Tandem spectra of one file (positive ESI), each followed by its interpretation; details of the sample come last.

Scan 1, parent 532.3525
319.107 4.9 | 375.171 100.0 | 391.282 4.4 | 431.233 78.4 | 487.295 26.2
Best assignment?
Mass differences fit C2H7N to 487.295. Formula candidates: C31H51NO4P+ 0.31. RT = 943 s

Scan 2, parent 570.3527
183.993 17.9 | 371.201 2.2 | 385.320 3.6 | 419.373 2.5 | 507.488 4.8 | 525.233 2.8 | 552.345 100.0 (C30H51NO6P+) | 553.407 38.3
Identity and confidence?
Probably LPC 22:5, C30H52NO7P, as [M+H]+. A better scan would help confirm this. RT = 930 s

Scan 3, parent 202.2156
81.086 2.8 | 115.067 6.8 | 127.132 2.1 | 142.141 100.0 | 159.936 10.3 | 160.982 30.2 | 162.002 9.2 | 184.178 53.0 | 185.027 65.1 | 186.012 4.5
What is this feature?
Best ion formula, uncertain: C12H28NO+. Some main peaks are unassigned, so the spectrum may be mixed. RT = 947 s

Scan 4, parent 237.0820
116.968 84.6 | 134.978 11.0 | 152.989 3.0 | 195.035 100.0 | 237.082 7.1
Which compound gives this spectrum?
Probably not a sample metabolite as such: calcium adduct ion, CaC8H21O3S+. RT = 942 s

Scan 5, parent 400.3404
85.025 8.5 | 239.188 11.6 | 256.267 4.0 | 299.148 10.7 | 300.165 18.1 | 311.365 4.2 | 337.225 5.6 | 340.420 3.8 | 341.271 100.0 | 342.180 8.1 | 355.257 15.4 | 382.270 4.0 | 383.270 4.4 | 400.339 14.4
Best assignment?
Ion formula C23H46NO4+; adduct and structure open. RT = 957 s

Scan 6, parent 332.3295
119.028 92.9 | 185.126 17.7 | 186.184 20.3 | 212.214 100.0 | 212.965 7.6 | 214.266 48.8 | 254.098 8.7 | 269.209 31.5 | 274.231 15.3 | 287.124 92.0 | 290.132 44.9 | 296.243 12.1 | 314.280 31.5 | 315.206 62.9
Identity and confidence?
Ion formula C23H42N+; adduct and structure open. A better scan would help confirm this. Some main peaks are unassigned, so the spectrum may be mixed. RT = 936 s

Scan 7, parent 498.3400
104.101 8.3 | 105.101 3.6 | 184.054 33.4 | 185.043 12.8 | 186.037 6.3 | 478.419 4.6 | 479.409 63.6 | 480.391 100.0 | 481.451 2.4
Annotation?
Best ion formula, uncertain: C27H48NO7+. A better scan would help confirm this. Some main peaks are unassigned, so the spectrum may be mixed. RT = 949 s

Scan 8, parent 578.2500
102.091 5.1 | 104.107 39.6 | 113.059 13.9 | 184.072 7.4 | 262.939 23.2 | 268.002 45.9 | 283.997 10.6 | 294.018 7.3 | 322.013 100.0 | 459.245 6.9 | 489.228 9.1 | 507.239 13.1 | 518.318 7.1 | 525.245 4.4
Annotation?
Fragments with one fitting formula: 113.059 C6H9O2+, 104.107 C5H14NO+, 102.091 C5H12NO+. Often a marker: 104.107 (choline); isomers are possible. Formula candidates: C28H40N3O8S+ 0.36. RT = 954 s

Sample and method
Species: Mus musculus
MS platform: LTQ Orbitrap Velos
Material: lung
Method: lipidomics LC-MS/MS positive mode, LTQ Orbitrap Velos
Time: 1 days
Dataset: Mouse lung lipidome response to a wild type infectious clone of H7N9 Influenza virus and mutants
Keywords: omics, lipidomics, H7N9
